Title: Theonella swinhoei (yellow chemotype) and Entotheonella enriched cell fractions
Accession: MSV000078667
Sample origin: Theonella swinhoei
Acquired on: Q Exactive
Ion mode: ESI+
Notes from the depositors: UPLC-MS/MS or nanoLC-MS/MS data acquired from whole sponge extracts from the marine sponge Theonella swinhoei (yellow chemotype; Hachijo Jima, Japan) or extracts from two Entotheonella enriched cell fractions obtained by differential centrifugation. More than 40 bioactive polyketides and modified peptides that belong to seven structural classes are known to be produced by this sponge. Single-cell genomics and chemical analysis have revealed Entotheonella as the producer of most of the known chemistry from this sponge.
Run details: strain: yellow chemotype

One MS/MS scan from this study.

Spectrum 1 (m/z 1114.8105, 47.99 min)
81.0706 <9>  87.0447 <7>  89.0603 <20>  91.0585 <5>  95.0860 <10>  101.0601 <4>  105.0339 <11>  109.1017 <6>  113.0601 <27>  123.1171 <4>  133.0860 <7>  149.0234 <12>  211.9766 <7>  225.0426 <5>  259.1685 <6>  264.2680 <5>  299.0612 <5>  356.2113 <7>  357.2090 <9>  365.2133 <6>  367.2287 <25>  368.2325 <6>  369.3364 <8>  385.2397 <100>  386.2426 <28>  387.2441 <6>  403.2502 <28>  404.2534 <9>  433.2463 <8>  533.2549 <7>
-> Fragments with one fitting formula: 89.0603 C4H9O2+, 87.0447 C4H7O2+, 81.0706 C6H9+.
